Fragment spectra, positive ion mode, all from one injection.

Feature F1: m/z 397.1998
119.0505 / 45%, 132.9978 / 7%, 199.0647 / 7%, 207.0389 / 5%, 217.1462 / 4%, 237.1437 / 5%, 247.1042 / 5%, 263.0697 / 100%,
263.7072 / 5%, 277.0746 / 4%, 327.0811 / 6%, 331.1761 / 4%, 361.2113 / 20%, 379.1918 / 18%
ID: Ion formula C24H29O5+; adduct and structure open. A better scan would help confirm this. Some main peaks are unassigned, so the spectrum may be mixed. RT 13.9 min.

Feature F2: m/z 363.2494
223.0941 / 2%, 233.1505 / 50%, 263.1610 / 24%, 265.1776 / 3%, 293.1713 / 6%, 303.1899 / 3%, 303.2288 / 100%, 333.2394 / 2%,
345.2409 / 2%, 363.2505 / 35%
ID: Losses from the precursor: C2H4O2 to 303.2288. Candidate ion formulas, none certain: C17H35N2O6+ 0.11; C20H36NaO4+ 0.11. RT 14.1 min.

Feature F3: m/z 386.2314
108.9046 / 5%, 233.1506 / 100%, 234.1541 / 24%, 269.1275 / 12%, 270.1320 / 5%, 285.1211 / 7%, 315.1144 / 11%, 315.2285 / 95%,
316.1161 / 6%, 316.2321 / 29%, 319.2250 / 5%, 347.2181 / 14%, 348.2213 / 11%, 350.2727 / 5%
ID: Tentative composition C23H32NO4+. A better scan would help confirm this. Some main peaks are unassigned, so the spectrum may be mixed. RT 14.2 min.

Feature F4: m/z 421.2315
141.0881 / 1%, 146.9816 / 43% <C2H5NaO4P+>, 203.0442 / 8% <C6H13NaO4P+>, 221.0547 / 16% <C6H15NaO5P+>, 233.1508 / 1%, 269.1272 / 35%, 315.2286 / 5%, 321.1433 / 68% <C12H27NaO6P+>,
351.2052 / 20%, 385.3063 / 3%, 421.2326 / 100% <C18H39NaO7P+ (precursor)>
ID: Likely Tri(butoxyethyl)phosphate, CCCCOCCOP(=O)(OCCOCCCC)OCCOCCCC (C18H39O7P, [M+Na]+). RT 14.2 min.
Chance of each structure for C18H39O7P [M+Na]+: 0.84 Tri(butoxyethyl)phosphate, CCCCOCCOP(=O)(OCCOCCCC)OCCOCCCC; 0.04 tris[2-(2-methylpropoxy)ethyl] phosphate, CC(C)COCCOP(=O)(OCCOCC(C)C)OCCOCC(C)C; 0.12 none of these

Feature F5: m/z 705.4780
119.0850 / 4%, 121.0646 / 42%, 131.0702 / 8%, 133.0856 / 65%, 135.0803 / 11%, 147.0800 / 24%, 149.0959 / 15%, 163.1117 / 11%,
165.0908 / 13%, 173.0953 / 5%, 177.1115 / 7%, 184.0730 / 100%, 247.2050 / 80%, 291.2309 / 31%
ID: Low-mass fragments fit 163.1117 C11H15O+, 135.0803 C9H11O+, 131.0702 C6H11O3+, 121.0646 C8H9O+. RT 14.4 min.

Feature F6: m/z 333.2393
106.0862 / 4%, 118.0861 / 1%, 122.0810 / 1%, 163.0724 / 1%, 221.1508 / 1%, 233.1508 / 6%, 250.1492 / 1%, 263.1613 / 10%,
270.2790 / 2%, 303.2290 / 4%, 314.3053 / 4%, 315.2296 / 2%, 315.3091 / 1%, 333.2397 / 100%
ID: Losses from the precursor: H2O to 315.2296, CH2O to 303.2290. Low-mass fragments fit 122.0810 C4H12NO3+, 118.0861 C5H12NO2+, 106.0862 C4H12NO2+. RT 14.4 min.

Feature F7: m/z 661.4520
121.0646 / 28% <C8H9O+>, 131.0700 / 8% <C6H11O3+>, 133.0856 / 100% <C6H13O3+>, 135.0801 / 5% <C9H11O+>, 147.0800 / 21% <C10H11O+>, 149.0958 / 12% <C10H13O+>, 163.1113 / 7% <C11H15O+>, 165.0907 / 22% <C10H13O2+>,
177.1118 / 12% <C8H17O4+>, 191.1064 / 5% <C12H15O2+>, 209.1165 / 5% <C12H17O3+>, 247.2050 / 64% <C17H27O+>, 289.2527 / 4% <C20H33O+>, 291.2312 / 65% <C19H31O2+>
ID: [M+H]+ of C35H64O11; a weak lead is CCCCCCCCCc1ccc(OCCOCCOCCOCCOCCOCCOCCOCCOCCOCCO)cc1 or something close to it. RT 14.4 min.
Chance of each structure for C35H64O11 [M+H]+: 0.41 CCCCCCCCCc1ccc(OCCOCCOCCOCCOCCOCCOCCOCCOCCOCCO)cc1; 0.04 CCCCCCCCCc1ccccc1OCCOCCOCCOCCOCCOCCOCCOCCOCCOCCO; 0.55 none of these

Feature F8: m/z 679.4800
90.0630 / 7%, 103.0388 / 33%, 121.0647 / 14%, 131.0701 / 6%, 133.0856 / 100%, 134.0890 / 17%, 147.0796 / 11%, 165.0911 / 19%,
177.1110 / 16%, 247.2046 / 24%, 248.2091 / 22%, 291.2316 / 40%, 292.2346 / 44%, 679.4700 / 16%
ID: Low-mass fragments fit 131.0701 C6H11O3+, 121.0647 C8H9O+, 103.0388 C4H7O3+. RT 14.5 min.

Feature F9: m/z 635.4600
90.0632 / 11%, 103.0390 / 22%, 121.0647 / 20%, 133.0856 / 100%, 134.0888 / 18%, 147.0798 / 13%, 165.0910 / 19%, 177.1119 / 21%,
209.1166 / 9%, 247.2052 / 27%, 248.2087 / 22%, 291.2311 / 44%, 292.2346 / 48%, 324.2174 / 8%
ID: Low-mass fragments fit 121.0647 C8H9O+, 103.0390 C4H7O3+. Candidate ion formulas, none certain: C36H63N2O7+ 0.12. RT 14.6 min.

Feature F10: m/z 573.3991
102.1276 / 4%, 121.0646 / 46% <C8H9O+>, 131.0700 / 5% <C6H11O3+>, 133.0856 / 100%, 135.0803 / 4%, 147.0801 / 23% <C10H11O+>, 149.0958 / 10% <C10H13O+>, 163.1116 / 7% <C11H15O+>,
165.0908 / 38% <C10H13O2+>, 177.1118 / 13%, 191.1062 / 4%, 209.1166 / 10% <C12H17O3+>, 247.2052 / 65% <C17H27O+>, 291.2313 / 68% <C19H31O2+>
ID: Tentatively CCCCCCCCCc1ccc(OCCOCCOCCOCCOCCOCCOCCOCCO)cc1 (C31H56O9, [M+H]+). Likely class: Phenol ethers. RT 14.8 min.
Chance of each structure for C31H56O9 [M+H]+: 0.54 CCCCCCCCCc1ccc(OCCOCCOCCOCCOCCOCCOCCOCCO)cc1; 0.03 CCCCCCC(C)(C)c1ccc(OCCOCCOCCOCCOCCOCCOCCOCCO)cc1; 0.03 CCC(C)CCC(CC)c1ccc(OCCOCCOCCOCCOCCOCCOCCOCCO)cc1; 0.40 none of these

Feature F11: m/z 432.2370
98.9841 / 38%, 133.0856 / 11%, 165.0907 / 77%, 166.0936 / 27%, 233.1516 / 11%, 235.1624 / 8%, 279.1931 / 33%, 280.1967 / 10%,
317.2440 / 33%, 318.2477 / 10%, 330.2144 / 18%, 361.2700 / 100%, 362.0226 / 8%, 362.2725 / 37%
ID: Tentative composition C24H34NO6+. A better scan would help confirm this. Some main peaks are unassigned, so the spectrum may be mixed. RT 14.8 min.

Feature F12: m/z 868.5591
103.0389 / 100% <C4H7O3+ from *CCOCC(=O)O>, 121.0647 / 5% <C8H9O+>, 131.0703 / 2%, 133.0857 / 9% <C6H13O3+>, 147.0650 / 8% <C6H11O4+ from *CCOCCOCC(=O)O>, 147.0801 / 6% <C10H11O+>, 165.0909 / 4%, 235.1175 / 2%,
247.2051 / 18% <C17H27O+ from *CCOc1ccc(CCCCCCCCC)cc1>, 291.2313 / 19% <C19H31O2+ from *CCOCCOc1ccc(CCCCCCCCC)cc1>
ID: Likely CCCCCCCCCc1ccc(OCCOCCOCCOCCOCCOCCOCCOCCOCCOCCOCCOCCOCCOCC(=O)O)cc1 (C43H78O16, [M+NH4]+). RT 14.8 min.
Chance of each structure for C43H78O16 [M+NH4]+: 0.75 CCCCCCCCCc1ccc(OCCOCCOCCOCCOCCOCCOCCOCCOCCOCCOCCOCCOCCOCC(=O)O)cc1; 0.05 CCC(C)CCC(CC)c1ccc(OCCOCCOCCOCCOCCOCCOCCOCCOCCOCCOCCOCCOCCOCC(=O)O)cc1; 0.20 none of these

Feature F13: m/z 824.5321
103.0389 / 100% <C4H7O3+>, 121.0647 / 5% <C8H9O+>, 131.0701 / 3%, 133.0857 / 12% <C6H13O3+>, 147.0651 / 8% <C6H11O4+>, 147.0802 / 6% <C10H11O+>, 149.0960 / 3%, 163.1116 / 3%,
165.0906 / 5% <C10H13O2+>, 184.0732 / 7%, 247.2052 / 19% <C17H27O+>, 261.2209 / 3%, 291.2314 / 20% <C19H31O2+>, 305.2470 / 3%
ID: Tentatively CCCCCCCCCc1ccc(OCCOCCOCCOCCOCCOCCOCCOCCOCCOCCOCCOCCOCC(=O)O)cc1 (C41H74O15, [M+NH4]+). RT 14.9 min.
Chance of each structure for C41H74O15 [M+NH4]+: 0.67 CCCCCCCCCc1ccc(OCCOCCOCCOCCOCCOCCOCCOCCOCCOCCOCCOCCOCC(=O)O)cc1; 0.07 CCC(C)CCC(CC)c1ccc(OCCOCCOCCOCCOCCOCCOCCOCCOCCOCCOCCOCCOCC(=O)O)cc1; 0.26 none of these

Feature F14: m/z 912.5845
103.0388 / 100% <C4H7O3+>, 121.0642 / 4% <C8H9O+>, 131.0698 / 3%, 133.0858 / 6% <C6H13O3+>, 135.0803 / 3%, 147.0644 / 6% <C6H11O4+>, 147.0803 / 6% <C10H11O+>, 149.0961 / 2%,
163.1120 / 3%, 165.0907 / 2%, 247.2050 / 16% <C17H27O+>, 261.2174 / 2%, 291.2314 / 17% <C19H31O2+>, 831.8812 / 2%
ID: Ion C45H86NO17+, likely [M+NH4]+ of C45H82O17; structure open. RT 15.0 min.
Chance of each structure for C45H82O17 [M+NH4]+: 0.19 CCCCCCCCCc1ccc(OCCOCCOCCOCCOCCOCCOCCOCCOCCOCCOCCOCCOCCOCCOCC(=O)O)cc1 (in silico); 0.05 CCC(C)CCC(CC)c1ccc(OCCOCCOCCOCCOCCOCCOCCOCCOCCOCCOCCOCCOCCOCCOCC(=O)O)cc1; 0.76 none of these

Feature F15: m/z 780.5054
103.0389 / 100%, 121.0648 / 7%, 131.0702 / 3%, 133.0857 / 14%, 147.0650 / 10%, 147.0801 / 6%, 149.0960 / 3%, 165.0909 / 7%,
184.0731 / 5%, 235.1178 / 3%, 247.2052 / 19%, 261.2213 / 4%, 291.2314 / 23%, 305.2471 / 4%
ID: Low-mass fragments fit 121.0648 C8H9O+, 103.0389 C4H7O3+. RT 15.1 min.

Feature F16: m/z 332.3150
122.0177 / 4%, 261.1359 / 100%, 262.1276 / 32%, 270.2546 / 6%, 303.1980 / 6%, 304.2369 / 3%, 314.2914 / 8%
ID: Ion formula C19H42NO3+; adduct and structure open. A better scan would help confirm this. Some main peaks are unassigned, so the spectrum may be mixed. RT 15.2 min.

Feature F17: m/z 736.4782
103.0389 / 100% <C4H7O3+>, 121.0647 / 10% <C8H9O+>, 133.0856 / 9% <C6H13O3+>, 147.0650 / 5% <C6H11O4+>, 147.0802 / 6% <C10H11O+>, 149.0958 / 3%, 163.1113 / 4%, 165.0910 / 5% <C10H13O2+>,
184.0732 / 2%, 247.2052 / 16% <C17H27O+>, 261.2214 / 5% <C18H29O+>, 291.2312 / 11% <C19H31O2+>, 305.2469 / 3%
ID: Tentative composition C37H70NO13+. A better scan would help confirm this. RT 15.4 min.
Chance of each structure for C37H66O13 [M+NH4]+: 0.28 CCCCCCCCCc1ccc(OCCOCCOCCOCCOCCOCCOCCOCCOCCOCCOCC(=O)O)cc1; 0.04 CCC(C)CCC(CC)c1ccc(OCCOCCOCCOCCOCCOCCOCCOCCOCCOCCOCC(=O)O)cc1; 0.68 none of these

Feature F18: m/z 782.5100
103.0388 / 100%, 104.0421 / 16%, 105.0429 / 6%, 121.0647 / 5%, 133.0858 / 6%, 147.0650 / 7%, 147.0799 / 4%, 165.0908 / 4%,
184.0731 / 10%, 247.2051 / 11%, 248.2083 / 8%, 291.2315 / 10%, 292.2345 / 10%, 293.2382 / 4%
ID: Low-mass fragments fit 133.0858 C6H13O3+, 121.0647 C8H9O+, 103.0388 C4H7O3+. RT 15.4 min.

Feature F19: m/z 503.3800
103.0388 / 20% <C4H7O3+>, 121.0648 / 49% <C8H9O+>, 122.0679 / 23%, 133.0859 / 100%, 134.0890 / 28%, 165.0909 / 61% <C10H13O2+>, 166.0948 / 29%, 177.1119 / 20%,
248.2096 / 26%, 291.2309 / 28% <C19H31O2+>, 292.2353 / 57%, 360.2098 / 27%, 362.2759 / 54%, 503.3772 / 31%
ID: Tentative composition C30H51N2O4+. A better scan would help confirm this. RT 15.5 min.

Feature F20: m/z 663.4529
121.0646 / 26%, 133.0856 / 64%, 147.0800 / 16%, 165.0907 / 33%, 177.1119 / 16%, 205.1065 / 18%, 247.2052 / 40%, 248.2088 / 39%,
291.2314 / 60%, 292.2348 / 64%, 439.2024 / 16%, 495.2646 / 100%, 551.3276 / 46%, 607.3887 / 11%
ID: [M+H]+ of C42H63O4P; a weak lead is Tris(2,4-di-tert-butylphenyl)phosphate, CC(C)(C)c1ccc(OP(=O)(Oc2ccc(C(C)(C)C)cc2C(C)(C)C)Oc2ccc(C(C)(C)C)cc2C(C)(C)C)c(C(C)(C)C)c1 or something close to it. RT 15.5 min.

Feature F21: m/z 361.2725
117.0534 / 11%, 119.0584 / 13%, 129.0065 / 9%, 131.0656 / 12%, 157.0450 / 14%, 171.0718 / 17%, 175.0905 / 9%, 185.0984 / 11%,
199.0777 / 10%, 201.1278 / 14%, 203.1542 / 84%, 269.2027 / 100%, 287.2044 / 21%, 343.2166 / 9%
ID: Tentative composition C23H37O3+. Some main peaks are unassigned, so the spectrum may be mixed. RT 15.7 min.

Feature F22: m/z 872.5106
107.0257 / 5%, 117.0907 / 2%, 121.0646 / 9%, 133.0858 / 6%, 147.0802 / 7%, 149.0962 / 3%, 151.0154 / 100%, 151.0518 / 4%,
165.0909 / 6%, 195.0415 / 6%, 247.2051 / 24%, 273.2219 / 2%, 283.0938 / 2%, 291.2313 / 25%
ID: Tentative composition C48H74NO13+. A better scan would help confirm this. Some main peaks are unassigned, so the spectrum may be mixed. RT 15.7 min.

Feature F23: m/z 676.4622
121.0646 / 25% <C8H9O+>, 131.0700 / 31% <C6H11O3+>, 133.0856 / 61% <C6H13O3+>, 147.0798 / 19% <C10H11O+>, 158.9993 / 4%, 163.1134 / 6%, 165.0905 / 32% <C10H13O2+>, 175.0965 / 9% <C8H15O4+>,
177.1121 / 12% <C8H17O4+>, 209.1166 / 11% <C12H17O3+>, 247.2049 / 69% <C17H27O+>, 273.2200 / 5% <C19H29O+>, 291.2312 / 100% <C19H31O2+>, 539.7410 / 5%
ID: [M+NH4]+ of C35H62O11; a weak lead is CCCCCCCCCc1ccc(OCCOCCOCCOCCOCCOCCOCCOCCOCCOCC=O)cc1 or something close to it. Likely class: Phenol ethers. RT 15.8 min.
Chance of each structure for C35H62O11 [M+NH4]+: 0.30 CCCCCCCCCc1ccc(OCCOCCOCCOCCOCCOCCOCCOCCOCCC(=O)OC)cc1; 0.16 CCCCCCCCCc1ccc(OCCOCCOCCOCCOCCOCCOCCOCCOCCOC(C)=O)cc1; 0.05 CCCCCCCCCc1ccc(OCCOCCOCCOCCOCCOCCOCCOCCOCCOCC=O)cc1; 0.49 none of these

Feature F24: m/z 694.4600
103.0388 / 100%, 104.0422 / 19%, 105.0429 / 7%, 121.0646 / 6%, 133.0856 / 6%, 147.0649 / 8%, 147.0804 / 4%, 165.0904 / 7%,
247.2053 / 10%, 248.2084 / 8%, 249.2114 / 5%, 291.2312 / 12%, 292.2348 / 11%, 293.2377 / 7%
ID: Low-mass fragments fit 121.0646 C8H9O+, 103.0388 C4H7O3+. RT 15.9 min.

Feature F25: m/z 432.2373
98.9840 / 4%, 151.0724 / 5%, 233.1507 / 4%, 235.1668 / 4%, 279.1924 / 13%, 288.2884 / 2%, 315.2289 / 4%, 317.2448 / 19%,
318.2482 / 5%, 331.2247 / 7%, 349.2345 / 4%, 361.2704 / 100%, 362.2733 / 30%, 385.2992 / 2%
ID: Tentative composition C24H34NO6+. A better scan would help confirm this. RT 15.9 min.

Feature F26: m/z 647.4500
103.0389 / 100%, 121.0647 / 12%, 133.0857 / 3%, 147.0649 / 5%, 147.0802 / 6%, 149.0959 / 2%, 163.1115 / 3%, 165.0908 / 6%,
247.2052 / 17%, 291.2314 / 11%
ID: Candidate ion formulas, none certain: C38H63O8+ 0.88. Top candidate: [M+H]+ of C38H62O8. Assuming C38H63O8+: fragment formulas: 291.2314 C19H31O2+, 247.2052 C17H27O+, 165.0908 C10H13O2+, 147.0802 C10H11O+, 147.0649 C6H11O4+, 121.0647 C8H9O+, 103.0389 C4H7O3+. RT 16.0 min.

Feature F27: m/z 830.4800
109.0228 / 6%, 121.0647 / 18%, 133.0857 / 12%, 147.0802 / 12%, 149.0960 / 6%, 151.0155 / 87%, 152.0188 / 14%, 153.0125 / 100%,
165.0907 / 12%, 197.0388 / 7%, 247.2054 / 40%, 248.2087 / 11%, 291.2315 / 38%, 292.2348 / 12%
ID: Low-mass fragments fit 149.0960 C10H13O+, 121.0647 C8H9O+. RT 16.0 min.

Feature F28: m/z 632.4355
121.0648 / 23% <C8H9O+>, 131.0701 / 30% <C6H11O3+>, 133.0856 / 78% <C6H13O3+>, 147.0803 / 16% <C10H11O+>, 149.0965 / 8% <C10H13O+>, 165.0907 / 39% <C10H13O2+>, 177.1117 / 14% <C8H17O4+>, 191.1067 / 6% <C12H15O2+>,
209.1174 / 19% <C12H17O3+>, 219.1024 / 7% <C13H15O3+>, 219.1223 / 6% <C10H19O5+>, 247.2050 / 51% <C17H27O+>, 291.2315 / 100% <C19H31O2+>, 403.2311 / 13% <C20H35O8+>
ID: Ion C33H62NO10+, likely [M+NH4]+ of C33H58O10; structure open. RT 16.1 min.
Chance of each structure for C33H58O10 [M+NH4]+: 0.48 CCCCCCCCCc1ccc(OCCOCCOCCOCCOCCOCCOCCOCCC(=O)OC)cc1; 0.07 CCCCCCCCCc1ccc(OCCOCCOCCOCCOCCOCCOCCOCCOCC=O)cc1; 0.04 CCCCCCCCCc1ccc(OCCOCCOCCOCCOCCOCCOCCOCCOC(C)=O)cc1; 0.41 none of these

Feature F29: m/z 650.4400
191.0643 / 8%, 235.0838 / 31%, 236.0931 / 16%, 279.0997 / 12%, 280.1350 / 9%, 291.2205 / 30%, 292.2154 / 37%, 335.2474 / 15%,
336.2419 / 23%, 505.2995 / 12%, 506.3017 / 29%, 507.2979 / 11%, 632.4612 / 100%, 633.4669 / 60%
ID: Tentative composition C40H60NO6+. A better scan would help confirm this. Some main peaks are unassigned, so the spectrum may be mixed. RT 16.1 min.

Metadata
Organism: Homo sapiens
Mass spectrometer: LTQ Orbitrap Velos
Preparation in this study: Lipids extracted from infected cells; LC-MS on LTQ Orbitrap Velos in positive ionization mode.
Strain: 2B4
Method: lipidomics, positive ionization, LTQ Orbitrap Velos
Treatment: mock infection
Time: 60 h post-infection
Material: cells
Dose: MOI 5
Title: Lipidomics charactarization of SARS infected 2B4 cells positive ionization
Keywords: proteomics
Accession: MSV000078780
